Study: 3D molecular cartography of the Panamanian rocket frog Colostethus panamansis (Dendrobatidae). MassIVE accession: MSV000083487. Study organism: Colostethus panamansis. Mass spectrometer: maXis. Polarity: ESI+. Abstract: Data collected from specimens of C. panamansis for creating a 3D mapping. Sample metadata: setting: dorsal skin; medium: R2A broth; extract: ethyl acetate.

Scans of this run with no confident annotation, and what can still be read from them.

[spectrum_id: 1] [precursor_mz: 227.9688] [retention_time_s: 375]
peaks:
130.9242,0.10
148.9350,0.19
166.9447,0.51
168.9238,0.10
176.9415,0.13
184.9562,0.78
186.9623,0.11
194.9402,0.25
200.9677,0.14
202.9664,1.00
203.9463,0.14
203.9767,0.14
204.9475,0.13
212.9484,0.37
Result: Likely inorganic or metal-containing ion. Estimated probability 0.80.

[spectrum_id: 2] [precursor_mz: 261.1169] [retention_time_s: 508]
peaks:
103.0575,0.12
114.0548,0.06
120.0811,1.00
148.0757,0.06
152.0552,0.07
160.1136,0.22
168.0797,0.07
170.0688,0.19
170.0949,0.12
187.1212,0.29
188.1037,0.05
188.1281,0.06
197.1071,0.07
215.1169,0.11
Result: Ranked ion formulas (unconfirmed): C13H17N4S+ 0.37. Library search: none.

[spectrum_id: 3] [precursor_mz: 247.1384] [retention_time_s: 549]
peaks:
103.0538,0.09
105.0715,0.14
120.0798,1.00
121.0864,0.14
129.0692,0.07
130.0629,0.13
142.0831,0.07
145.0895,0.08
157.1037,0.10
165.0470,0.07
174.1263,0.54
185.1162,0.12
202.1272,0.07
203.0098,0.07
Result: Ranked ion formulas (unconfirmed): C12H23O3S+ 0.21. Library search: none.

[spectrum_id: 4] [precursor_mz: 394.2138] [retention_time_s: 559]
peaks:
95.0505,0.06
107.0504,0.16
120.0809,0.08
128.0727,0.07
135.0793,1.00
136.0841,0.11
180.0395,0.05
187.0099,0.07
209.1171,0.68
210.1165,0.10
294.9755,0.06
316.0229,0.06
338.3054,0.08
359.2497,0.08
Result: Ranked ion formulas (unconfirmed): C23H28N3O3+ 0.36. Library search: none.

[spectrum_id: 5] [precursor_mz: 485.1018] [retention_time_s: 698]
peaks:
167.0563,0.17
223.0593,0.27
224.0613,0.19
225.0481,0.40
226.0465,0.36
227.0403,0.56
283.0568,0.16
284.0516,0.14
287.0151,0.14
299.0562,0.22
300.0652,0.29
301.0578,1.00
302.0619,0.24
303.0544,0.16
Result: Ranked ion formulas (unconfirmed): C19H21N2O13+ 0.08. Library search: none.

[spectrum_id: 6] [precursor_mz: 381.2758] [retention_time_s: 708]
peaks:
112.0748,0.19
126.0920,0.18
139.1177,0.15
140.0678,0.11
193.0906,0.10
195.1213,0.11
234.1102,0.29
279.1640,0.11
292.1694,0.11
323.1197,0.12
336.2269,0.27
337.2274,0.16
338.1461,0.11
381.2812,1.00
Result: No formula scored well. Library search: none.

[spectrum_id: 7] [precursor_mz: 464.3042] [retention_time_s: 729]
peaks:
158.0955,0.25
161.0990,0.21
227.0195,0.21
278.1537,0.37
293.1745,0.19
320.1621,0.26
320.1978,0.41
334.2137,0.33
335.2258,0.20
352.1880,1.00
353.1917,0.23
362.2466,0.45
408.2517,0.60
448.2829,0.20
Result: Ranked ion formulas (unconfirmed): C26H42NO6+ 0.17. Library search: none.

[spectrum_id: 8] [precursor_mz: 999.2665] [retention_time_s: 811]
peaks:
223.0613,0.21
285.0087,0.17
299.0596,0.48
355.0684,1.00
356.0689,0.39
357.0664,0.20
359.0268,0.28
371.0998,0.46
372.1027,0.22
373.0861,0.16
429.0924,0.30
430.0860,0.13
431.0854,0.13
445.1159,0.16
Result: Likely siloxane background ion. Estimated probability 0.95.

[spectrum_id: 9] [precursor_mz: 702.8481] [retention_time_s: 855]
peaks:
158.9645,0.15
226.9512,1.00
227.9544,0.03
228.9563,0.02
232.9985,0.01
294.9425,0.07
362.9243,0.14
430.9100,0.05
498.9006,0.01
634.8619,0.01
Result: Reads as salt cluster ion (C7H9N2O21Na9K+). Estimated probability 0.57.

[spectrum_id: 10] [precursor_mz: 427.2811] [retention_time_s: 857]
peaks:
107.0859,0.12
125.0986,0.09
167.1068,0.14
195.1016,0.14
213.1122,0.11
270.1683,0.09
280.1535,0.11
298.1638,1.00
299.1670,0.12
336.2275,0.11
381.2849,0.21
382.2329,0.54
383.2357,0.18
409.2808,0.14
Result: Ranked ion formulas (unconfirmed): C22H39N2O6+ 0.16. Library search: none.

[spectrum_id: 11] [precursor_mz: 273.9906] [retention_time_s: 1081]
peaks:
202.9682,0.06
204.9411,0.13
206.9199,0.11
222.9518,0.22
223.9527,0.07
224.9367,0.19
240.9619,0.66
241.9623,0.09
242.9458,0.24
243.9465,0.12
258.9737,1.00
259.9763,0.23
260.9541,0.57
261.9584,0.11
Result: Likely inorganic or metal-containing ion. Estimated probability 0.80.

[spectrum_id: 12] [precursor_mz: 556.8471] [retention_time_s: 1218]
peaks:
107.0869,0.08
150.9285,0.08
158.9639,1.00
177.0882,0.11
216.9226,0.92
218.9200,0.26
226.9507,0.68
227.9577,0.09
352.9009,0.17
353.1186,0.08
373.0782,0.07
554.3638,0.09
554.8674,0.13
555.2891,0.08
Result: Likely inorganic or metal-containing ion. Estimated probability 0.80.

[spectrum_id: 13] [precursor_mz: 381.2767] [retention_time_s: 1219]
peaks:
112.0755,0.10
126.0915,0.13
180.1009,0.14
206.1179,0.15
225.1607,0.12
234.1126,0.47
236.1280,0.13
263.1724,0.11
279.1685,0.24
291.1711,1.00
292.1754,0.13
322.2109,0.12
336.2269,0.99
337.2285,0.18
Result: Ranked ion formulas (unconfirmed): C21H37N2O4+ 0.08. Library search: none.
